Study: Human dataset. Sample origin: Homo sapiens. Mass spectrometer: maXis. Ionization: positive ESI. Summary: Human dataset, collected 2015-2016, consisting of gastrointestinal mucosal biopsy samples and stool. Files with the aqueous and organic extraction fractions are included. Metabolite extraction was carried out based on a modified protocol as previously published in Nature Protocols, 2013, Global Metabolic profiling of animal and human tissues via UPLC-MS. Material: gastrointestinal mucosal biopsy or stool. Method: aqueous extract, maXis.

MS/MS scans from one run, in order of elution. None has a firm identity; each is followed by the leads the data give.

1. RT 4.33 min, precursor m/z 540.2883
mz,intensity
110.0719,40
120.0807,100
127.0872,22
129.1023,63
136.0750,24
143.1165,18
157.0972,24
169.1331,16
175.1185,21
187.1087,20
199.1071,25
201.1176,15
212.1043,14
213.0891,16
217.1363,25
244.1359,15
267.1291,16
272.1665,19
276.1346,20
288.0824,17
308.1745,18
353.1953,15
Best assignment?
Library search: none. Tentative formulas, best first: C30H42N3O4S+ (91% of fragment height). Small ions: 127.0872 C6H11N2O+.

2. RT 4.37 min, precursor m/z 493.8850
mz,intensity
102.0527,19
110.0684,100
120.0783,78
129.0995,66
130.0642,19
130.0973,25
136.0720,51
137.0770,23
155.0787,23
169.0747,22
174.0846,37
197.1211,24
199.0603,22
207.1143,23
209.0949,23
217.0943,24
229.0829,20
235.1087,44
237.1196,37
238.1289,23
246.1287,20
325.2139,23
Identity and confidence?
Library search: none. Formula: undetermined. Small ions: 130.0642 C9H8N+. Often a marker: 130.0642 (indole methylene); isomers are possible.

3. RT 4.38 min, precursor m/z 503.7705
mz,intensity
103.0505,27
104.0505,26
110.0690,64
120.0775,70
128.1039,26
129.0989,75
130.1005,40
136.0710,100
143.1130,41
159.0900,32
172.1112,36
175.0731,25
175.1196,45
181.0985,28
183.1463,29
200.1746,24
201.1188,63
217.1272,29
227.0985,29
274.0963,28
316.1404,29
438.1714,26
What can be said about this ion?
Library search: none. Formula: undetermined.

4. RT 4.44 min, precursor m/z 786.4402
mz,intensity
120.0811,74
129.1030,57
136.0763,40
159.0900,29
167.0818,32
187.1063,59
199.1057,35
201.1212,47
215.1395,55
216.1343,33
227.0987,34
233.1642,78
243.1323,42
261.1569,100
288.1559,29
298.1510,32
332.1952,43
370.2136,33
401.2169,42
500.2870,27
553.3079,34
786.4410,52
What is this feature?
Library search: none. Formula: undetermined. Small ions: 136.0763 C8H10NO+. Often a marker: 136.0763 (tyrosine immonium); isomers are possible.

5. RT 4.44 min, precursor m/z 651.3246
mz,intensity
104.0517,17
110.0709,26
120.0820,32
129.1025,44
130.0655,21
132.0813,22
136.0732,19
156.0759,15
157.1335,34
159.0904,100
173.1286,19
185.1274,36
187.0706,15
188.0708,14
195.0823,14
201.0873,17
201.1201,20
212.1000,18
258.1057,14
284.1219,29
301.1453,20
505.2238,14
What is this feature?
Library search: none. Formula: undetermined. Small ions: 156.0759 C6H10N3O2+, 132.0813 C9H10N+, 130.0655 C9H8N+. Often a marker: 130.0655 (indole methylene); isomers are possible.

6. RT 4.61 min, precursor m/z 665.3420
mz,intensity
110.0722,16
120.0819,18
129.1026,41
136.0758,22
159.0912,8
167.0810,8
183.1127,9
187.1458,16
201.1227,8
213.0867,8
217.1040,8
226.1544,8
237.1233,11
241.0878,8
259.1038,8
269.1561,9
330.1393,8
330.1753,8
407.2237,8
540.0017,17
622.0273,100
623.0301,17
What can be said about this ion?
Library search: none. Formula: undetermined. Small ions: 159.0912 C10H11N2+, 136.0758 C8H10NO+. Often a marker: 136.0758 (tyrosine immonium); isomers are possible.

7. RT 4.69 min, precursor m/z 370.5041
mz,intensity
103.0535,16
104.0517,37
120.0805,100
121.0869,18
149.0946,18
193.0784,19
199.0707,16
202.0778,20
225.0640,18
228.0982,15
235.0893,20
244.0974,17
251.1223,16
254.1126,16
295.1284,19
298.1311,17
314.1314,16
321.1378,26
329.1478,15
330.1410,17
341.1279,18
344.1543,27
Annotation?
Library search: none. Formula: undetermined. Small ions: 103.0535 C8H7+.

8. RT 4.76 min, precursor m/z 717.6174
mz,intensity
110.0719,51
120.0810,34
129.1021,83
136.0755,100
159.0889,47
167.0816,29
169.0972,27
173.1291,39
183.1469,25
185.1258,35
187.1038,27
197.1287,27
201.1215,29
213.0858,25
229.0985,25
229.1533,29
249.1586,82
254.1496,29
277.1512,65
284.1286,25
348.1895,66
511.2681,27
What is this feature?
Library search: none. Formula: undetermined.
